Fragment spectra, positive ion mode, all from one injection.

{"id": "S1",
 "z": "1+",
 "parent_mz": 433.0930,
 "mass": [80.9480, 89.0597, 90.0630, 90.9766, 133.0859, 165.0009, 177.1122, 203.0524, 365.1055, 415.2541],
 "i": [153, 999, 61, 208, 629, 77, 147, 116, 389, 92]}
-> By mass alone: 89.0597 C4H9O2+. Candidate ion formulas, none certain: C19H22NaO8S+ (score 0.25, explains 68%). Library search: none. Elutes at 492 s.

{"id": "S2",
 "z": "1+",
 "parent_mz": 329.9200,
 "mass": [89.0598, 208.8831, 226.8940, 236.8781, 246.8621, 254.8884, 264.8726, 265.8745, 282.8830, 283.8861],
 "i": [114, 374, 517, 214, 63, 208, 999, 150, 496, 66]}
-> Reads as inorganic or metal-containing ion. (p = 0.80). Elutes at 508 s.

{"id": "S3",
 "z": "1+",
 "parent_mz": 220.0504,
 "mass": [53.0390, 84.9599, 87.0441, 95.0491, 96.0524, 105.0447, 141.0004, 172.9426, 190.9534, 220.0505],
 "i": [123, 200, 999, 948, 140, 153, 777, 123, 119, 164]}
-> [M+H]+ of C12H10O2S, probably Diphenylsulfone, O=S(=O)(c1ccccc1)c1ccccc1. Class: Benzene and substituted derivatives. The selected precursor is its M+1 isotope peak. (p = 0.78). Elutes at 523 s.

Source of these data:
Source given for the study: environmental samples
Mass spectrometer: Q Exactive
Preparation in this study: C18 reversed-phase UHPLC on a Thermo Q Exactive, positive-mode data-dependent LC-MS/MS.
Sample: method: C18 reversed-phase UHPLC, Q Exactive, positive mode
Dataset: EMP 500 Metabolomics
Tags: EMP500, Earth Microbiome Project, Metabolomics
